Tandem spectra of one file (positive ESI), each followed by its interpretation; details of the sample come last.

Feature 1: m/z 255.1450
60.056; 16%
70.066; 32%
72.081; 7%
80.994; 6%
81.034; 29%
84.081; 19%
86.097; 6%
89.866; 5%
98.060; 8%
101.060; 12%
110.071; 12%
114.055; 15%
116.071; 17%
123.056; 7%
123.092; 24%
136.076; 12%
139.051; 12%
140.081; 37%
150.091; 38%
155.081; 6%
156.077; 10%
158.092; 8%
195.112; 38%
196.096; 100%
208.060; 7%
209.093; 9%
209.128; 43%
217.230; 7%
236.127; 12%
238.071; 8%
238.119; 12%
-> Precursor loses NH3 to 238.119. Low-mass fragments fit 156.077 C6H10N3O2+, 155.081 C7H11N2O2+, 139.051 C6H7N2O2+, 136.076 C8H10NO+, 123.092 C7H11N2+, 123.056 C6H7N2O+, 116.071 C5H10NO2+, 114.055 C5H8NO2+, 110.071 C5H8N3+, 98.060 C5H8NO+, 84.081 C5H10N+, 72.081 C4H10N+, 70.066 C4H8N+. Possible markers: 84.081 (lysine or pipecolate immonium), 70.066 (proline immonium). No formula scored well. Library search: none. Observed at 0.5 min.

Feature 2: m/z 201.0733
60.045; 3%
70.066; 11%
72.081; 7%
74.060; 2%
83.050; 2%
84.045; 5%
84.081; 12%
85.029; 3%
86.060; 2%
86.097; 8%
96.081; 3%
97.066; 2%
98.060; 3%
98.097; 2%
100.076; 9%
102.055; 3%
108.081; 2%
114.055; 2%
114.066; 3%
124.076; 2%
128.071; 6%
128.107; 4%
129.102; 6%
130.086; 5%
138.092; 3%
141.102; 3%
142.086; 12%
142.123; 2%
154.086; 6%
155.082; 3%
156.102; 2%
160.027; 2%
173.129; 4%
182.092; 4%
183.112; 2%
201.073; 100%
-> Low-mass fragments fit 155.082 C7H11N2O2+, 128.071 C6H10NO2+, 124.076 C7H10NO+, 108.081 C7H10N+, 98.060 C5H8NO+, 96.081 C6H10N+. No formula scored well. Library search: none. Observed at 0.4 min.

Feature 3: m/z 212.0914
55.055; 23% (C4H7+ loss of C6H7NO4)
56.965; 5%
59.050; 4% (C3H7O+ loss of C7H7NO3)
67.055; 4% (C5H7+ loss of C5H7NO4)
70.066; 12% (C4H8N+ loss of C6H6O4)
72.081; 6% (C4H10N+ loss of C6H4O4)
81.034; 4% (C5H5O+ loss of C5H9NO3)
83.050; 17% (C5H7O+ loss of C5H7NO3)
84.045; 5% (C4H6NO+ loss of C6H8O3)
84.081; 11% (C5H10N+ loss of C5H4O4)
84.929; 4%
84.960; 4%
86.097; 8%
96.081; 3% (C6H10N+ loss of C4H4O4)
100.874; 3%
101.060; 50% (C5H9O2+ loss of C5H5NO2)
102.063; 4%
110.060; 5% (C6H8NO+ loss of C4H6O3)
110.071; 7%
112.039; 72% (C5H6NO2+ loss of C5H8O2)
119.049; 4% (C8H7O+ loss of C2H7NO3)
121.066; 4% (C8H9O+ loss of C2H5NO3)
139.039; 5% (C7H7O3+ loss of C3H7NO)
152.070; 19% (C8H10NO2+ loss of C2H4O2)
167.118; 14%
189.007; 22%
194.080; 7%
195.112; 4%
207.018; 10%
212.091; 100% (C10H14NO4+ precursor)
-> C10H14NO4+; most likely C10H13NO4 as [M+H]+. No structure assigned. (p = 0.81). Observed at 0.5 min.

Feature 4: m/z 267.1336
55.055; 35% (C4H7+)
59.050; 6% (C3H7O+)
64.943; 3%
67.980; 3%
70.066; 4% (C4H8N+ loss of C9H11NO4)
83.050; 16% (C5H7O+ loss of C8H12N2O3)
84.081; 10% (C5H10N+ loss of C8H9NO4)
86.097; 4% (C5H12N+ loss of C8H7NO4)
87.044; 6% (C4H7O2+ loss of C9H12N2O2)
98.060; 3% (C5H8NO+ loss of C8H11NO3)
101.060; 59% (C5H9O2+ loss of C8H10N2O2)
120.081; 11% (C8H10N+ loss of C5H9NO4)
121.076; 10% (C7H9N2+ loss of C6H10O4)
122.071; 4%
123.092; 33% (C7H11N2+ loss of C6H8O4)
135.092; 7% (C8H11N2+ loss of C5H8O4)
136.062; 22% (C4H10NO4+ loss of C9H9N)
139.087; 7% (C7H11N2O+ loss of C6H8O3)
144.065; 3% (C6H10NO3+ loss of C7H9NO)
149.071; 10% (C8H9N2O+ loss of C5H10O3)
150.055; 11% (C8H8NO2+ loss of C5H11NO2)
152.174; 3%
163.087; 6% (C9H11N2O+ loss of C4H8O3)
164.070; 20% (C9H10NO2+ loss of C4H9NO2)
167.081; 42% (C8H11N2O2+ loss of C5H8O2)
181.096; 4% (C9H13N2O2+ loss of C4H6O2)
208.060; 65% (C10H10NO4+ loss of C3H9N)
223.144; 66% (C12H19N2O2+ loss of CO2)
224.147; 3%
250.119; 4%
267.134; 100% (C13H19N2O4+ precursor)
-> Ion formula probably C13H19N2O4+. This scan alone may not settle the call. (p = 0.81). Observed at 0.4 min.

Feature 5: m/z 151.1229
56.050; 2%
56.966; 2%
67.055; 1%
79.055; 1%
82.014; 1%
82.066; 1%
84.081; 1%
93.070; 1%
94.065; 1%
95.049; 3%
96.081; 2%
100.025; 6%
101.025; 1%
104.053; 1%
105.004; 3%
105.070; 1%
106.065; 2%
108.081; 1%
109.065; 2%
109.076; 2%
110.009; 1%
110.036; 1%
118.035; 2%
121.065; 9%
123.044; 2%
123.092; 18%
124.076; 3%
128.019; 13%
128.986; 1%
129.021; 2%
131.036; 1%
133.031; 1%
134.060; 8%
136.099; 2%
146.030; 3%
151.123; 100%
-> Ion formula probably C9H15N2+. This scan alone may not settle the call. Observed at 0.4 min.

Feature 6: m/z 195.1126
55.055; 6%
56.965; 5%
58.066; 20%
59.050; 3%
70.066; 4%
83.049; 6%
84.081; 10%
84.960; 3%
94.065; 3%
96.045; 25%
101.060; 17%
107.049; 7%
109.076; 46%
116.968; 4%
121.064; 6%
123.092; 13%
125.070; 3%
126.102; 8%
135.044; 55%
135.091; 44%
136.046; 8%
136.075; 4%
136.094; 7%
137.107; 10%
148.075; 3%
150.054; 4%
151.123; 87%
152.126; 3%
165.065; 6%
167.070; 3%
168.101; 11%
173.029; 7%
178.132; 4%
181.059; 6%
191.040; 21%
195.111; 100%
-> Precursor loses HCN to 168.101, CO2 to 151.123, C2H4O2 to 135.091. Candidate ion formulas, none certain: C10H15N2O2+ (score 0.73, explains 62%). If C10H15N2O2+: fragments: 151.123 C9H15N2+, 137.107 C8H13N2+, 136.075 C8H10NO+, 135.091 C8H11N2+, 135.044 C8H7O2+, 123.092 C7H11N2+, 121.064 C8H9O+, 109.076 C6H9N2+, 107.049 C7H7O+, 101.060 C5H9O2+, 96.045 C5H6NO+, 84.081 C5H10N+, 83.049 C5H7O+, 70.066 C4H8N+, 58.066 C3H8N+, 55.055 C4H7+. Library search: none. Observed at 0.5 min.

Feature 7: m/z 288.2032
60.056; 21%
64.046; 5%
70.066; 73% (C4H8N+)
72.081; 21% (C4H10N+)
78.059; 7%
81.070; 9% (C6H9+)
84.081; 30% (C5H10N+)
86.097; 27% (C5H12N+)
100.076; 55% (C5H10NO+ loss of C7H16N4O2)
112.051; 12% (C4H6N3O+ loss of C8H20N2O2)
114.102; 6% (C5H12N3+ loss of C7H14N2O3)
115.087; 7% (C5H11N2O+ loss of C7H15N3O2)
116.071; 12% (C5H10NO2+ loss of C7H16N4O)
129.102; 10% (C6H13N2O+ loss of C6H13N3O2)
130.086; 8% (C6H12NO2+ loss of C6H14N4O)
139.037; 6%
153.054; 7% (C8H9O3+ loss of C4H17N5)
171.065; 16% (C6H9N3O3+•)
171.149; 54% (C9H19N2O+ loss of C3H7N3O2)
172.072; 8% (C6H10N3O3+ loss of C6H16N2)
172.152; 11%
175.119; 48% (C6H15N4O2+ loss of C6H11NO)
199.060; 19%
228.097; 20%
229.133; 12%
242.112; 6%
271.174; 17%
288.204; 100% (C12H26N5O3+ precursor)
-> [M+H]+ of C12H25N5O3; a weak lead is CCC(C)C(NC(=O)C(N)CCCN=C(N)N)C(=O)O or something close to it. (p = 0.54). Observed at 0.4 min.

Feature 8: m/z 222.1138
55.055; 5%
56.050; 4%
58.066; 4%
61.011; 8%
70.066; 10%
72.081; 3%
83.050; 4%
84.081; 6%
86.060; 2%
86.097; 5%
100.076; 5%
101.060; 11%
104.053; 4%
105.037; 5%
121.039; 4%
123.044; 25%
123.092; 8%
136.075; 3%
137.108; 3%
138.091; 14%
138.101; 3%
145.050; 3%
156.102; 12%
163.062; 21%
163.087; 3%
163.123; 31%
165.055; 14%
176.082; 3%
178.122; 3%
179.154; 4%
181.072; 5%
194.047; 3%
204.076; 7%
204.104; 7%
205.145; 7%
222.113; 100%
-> Precursor loses H2O to 204.104. Low-mass fragments fit 156.102 C8H14NO2+, 138.091 C8H12NO+, 123.044 C7H7O2+, 101.060 C5H9O2+, 100.076 C5H10NO+, 86.097 C5H12N+, 86.060 C4H8NO+, 84.081 C5H10N+, 83.050 C5H7O+, 72.081 C4H10N+, 70.066 C4H8N+, 58.066 C3H8N+. Possible markers: 86.097 (leucine or isoleucine immonium), 84.081 (lysine or pipecolate immonium), 70.066 (proline immonium). No formula scored well. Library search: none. Observed at 0.5 min.

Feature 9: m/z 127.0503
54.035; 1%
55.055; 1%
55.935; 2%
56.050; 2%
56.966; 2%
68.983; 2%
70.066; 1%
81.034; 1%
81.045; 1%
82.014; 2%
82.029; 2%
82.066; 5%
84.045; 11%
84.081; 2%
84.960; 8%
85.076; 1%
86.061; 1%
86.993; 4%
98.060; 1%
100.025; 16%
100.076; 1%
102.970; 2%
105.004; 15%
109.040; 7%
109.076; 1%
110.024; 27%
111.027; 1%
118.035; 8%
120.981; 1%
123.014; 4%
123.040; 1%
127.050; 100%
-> [M+H]+ of C5H6N2O2, probably Thymine, Cc1cnc(O)nc1O. Observed at 0.4 min.

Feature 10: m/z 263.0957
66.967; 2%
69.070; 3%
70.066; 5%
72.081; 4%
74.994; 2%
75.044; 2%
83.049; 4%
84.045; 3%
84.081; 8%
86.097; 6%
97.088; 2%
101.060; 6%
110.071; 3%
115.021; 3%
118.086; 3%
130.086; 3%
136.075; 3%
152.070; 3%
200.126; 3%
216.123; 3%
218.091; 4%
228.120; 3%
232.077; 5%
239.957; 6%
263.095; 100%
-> Ion formula probably C12H15N4OS+. This scan alone may not settle the call. Observed at 0.5 min.

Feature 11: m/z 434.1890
58.066; 2% (C3H8N+)
70.066; 7% (C4H8N+)
72.081; 20% (C4H10N+)
75.092; 2% (C3H11N2+)
84.081; 3% (C5H10N+)
110.097; 3% (C7H12N+)
112.039; 4% (C5H6NO2+)
112.112; 4% (C7H14N+)
127.087; 15% (C6H11N2O+)
129.139; 3% (C7H17N2+)
146.027; 2% (C5H8NO2S+)
151.086; 3% (C8H11N2O+)
159.058; 4% (C6H11N2OS+)
169.097; 40% (C8H13N2O2+)
170.101; 2%
183.113; 4% (C9H15N2O2+)
198.160; 2% (C10H20N3O+)
200.085; 2% (C8H14N3OS+)
201.069; 24% (C8H13N2O2S+)
215.084; 2% (C9H15N2O2S+)
235.057; 5% (C8H15N2O2S2+ loss of C9H17N3O2)
240.170; 5% (C12H22N3O2+ loss of C5H10N2O2S2)
252.084; 2%
257.197; 4% (C12H25N4O2+ loss of C5H7NO2S2)
266.099; 4% (C9H20N3O2S2+ loss of C8H12N2O2)
272.143; 4% (C12H22N3O2S+ loss of C5H10N2O2S)
289.169; 3%
304.115; 2% (C12H22N3O2S2+ loss of C5H10N2O2)
306.130; 6% (C12H24N3O2S2+ loss of C5H8N2O2)
323.156; 11% (C12H27N4O2S2+ loss of C5H5NO2)
374.168; 3% (C15H28N5O2S2+ loss of C2H4O2)
375.150; 2%
392.177; 5%
416.178; 7% (C17H30N5O3S2+ loss of H2O)
417.162; 2% (C17H29N4O4S2+ loss of NH3)
434.189; 100% (C17H32N5O4S2+ precursor)
-> C17H32N5O4S2+; most likely C17H31N5O4S2 as [M+H]+. No structure assigned. Likely class: Carboxylic acids and derivatives. (p = 0.87). Observed at 0.4 min.

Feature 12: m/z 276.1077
57.948; 3%
60.045; 3%
70.066; 12% (C4H8N+)
72.082; 6% (C4H10N+)
81.034; 4%
84.045; 21% (C4H6NO+ loss of C7H12O6)
84.081; 30% (C5H10N+ loss of C6H8O7)
96.045; 7% (C5H6NO+ loss of C6H12O6)
98.061; 8% (C5H8NO+ loss of C6H10O6)
112.076; 5% (C6H10NO+ loss of C5H8O6)
126.055; 39% (C6H8NO2+ loss of C5H10O5)
127.038; 4%
128.071; 6% (C6H10NO2+ loss of C5H8O5)
129.102; 12%
130.050; 4%
130.086; 8% (C6H12NO2+ loss of C5H6O5)
136.076; 5% (C8H10NO+ loss of C3H8O6)
138.055; 100% (C7H8NO2+ loss of C4H10O5)
140.070; 5% (C7H10NO2+ loss of C4H8O5)
144.065; 21% (C6H10NO3+ loss of C5H8O4)
159.028; 40%
160.031; 5%
168.065; 14% (C8H10NO3+ loss of C3H8O4)
186.076; 9% (C8H12NO4+ loss of C3H6O3)
242.109; 3%
271.187; 4%
276.107; 5% (C11H18NO7+ precursor)
-> [M+H-H2O]+ of C11H19NO8, probably N-Acetylmuramic Acid, CC(=O)NC1C(O)OC(CO)C(O)C1OC(C)C(=O)O. (p = 0.71). Observed at 0.5 min.
Chance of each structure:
- N-Acetylmuramic Acid, CC(=O)NC1C(O)OC(CO)C(O)C1OC(C)C(=O)O as [M+H-H2O]+, p=0.71
- CC(O)=NC1C2OCC(O2)C(O)C1OC(C)C(=O)O as [M+H]+, p=0.17
- not listed, p=0.12

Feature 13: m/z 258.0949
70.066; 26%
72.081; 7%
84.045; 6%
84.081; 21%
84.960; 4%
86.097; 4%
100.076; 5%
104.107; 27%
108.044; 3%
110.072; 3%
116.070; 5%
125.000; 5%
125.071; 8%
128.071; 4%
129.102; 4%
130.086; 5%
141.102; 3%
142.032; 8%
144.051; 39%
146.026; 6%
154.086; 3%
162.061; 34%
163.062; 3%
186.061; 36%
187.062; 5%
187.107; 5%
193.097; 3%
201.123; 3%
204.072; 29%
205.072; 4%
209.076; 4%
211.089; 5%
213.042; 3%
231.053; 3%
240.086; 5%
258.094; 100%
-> Ion formula C9H17NNaO6+; adduct and structure open. Another ion of the same compound would help confirm this. Observed at 0.4 min.

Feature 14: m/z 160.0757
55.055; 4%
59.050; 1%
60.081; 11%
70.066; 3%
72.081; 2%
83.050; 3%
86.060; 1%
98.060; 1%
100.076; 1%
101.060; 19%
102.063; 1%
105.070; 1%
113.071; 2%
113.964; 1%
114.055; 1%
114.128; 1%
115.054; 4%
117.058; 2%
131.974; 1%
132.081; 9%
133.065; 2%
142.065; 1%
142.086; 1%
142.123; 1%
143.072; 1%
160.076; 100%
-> C10H10NO+; most likely C10H9NO as [M+H]+. No structure assigned. Observed at 0.4 min.

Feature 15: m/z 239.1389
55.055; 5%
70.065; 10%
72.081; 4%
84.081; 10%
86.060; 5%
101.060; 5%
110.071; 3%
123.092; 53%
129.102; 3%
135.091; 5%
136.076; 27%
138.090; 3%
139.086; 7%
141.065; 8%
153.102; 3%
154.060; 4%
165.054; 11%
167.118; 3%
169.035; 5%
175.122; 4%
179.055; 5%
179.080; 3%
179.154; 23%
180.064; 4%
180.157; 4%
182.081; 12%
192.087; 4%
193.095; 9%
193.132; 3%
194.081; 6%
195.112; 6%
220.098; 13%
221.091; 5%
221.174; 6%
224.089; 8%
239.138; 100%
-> Precursor loses C2H7N to 194.081. Candidate ion formulas, none certain: C12H19N2O3+ (score 0.75, explains 49%). If right, neutral C12H18N2O3, [M+H]+. If C12H19N2O3+: fragment formulas: 195.112 C10H15N2O2+, 194.081 C10H12NO3+, 182.081 C9H12NO3+, 167.118 C9H15N2O+, 153.102 C8H13N2O+, 141.065 C6H9N2O2+, 136.076 C8H10NO+, 129.102 C6H13N2O+, 123.092 C7H11N2+, 101.060 C5H9O2+, 86.060 C4H8NO+, 84.081 C5H10N+, 72.081 C4H10N+, 70.065 C4H8N+, 55.055 C4H7+. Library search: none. Observed at 0.5 min.

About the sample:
Species: Rattus norvegicus
Acquired on: Q Exactive
Preparation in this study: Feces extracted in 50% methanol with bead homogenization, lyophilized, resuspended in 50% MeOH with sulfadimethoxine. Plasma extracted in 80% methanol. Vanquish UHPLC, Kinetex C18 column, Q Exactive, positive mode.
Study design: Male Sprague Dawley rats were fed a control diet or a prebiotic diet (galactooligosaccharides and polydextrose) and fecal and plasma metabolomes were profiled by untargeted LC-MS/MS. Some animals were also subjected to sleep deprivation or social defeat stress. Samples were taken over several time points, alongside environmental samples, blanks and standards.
Run details: method: C18 reverse phase, positive mode, Q Exactive; extract: methanol-water methanol-water (1:1); treatment: control diet; latitude and longitude as deposited: 42.06 N, 87.67 W; sleep: ad libitum; material: feces; time: time point 3; strain: Sprague Dawley
Title: ONR Primary - Stool and Plasma
Accession: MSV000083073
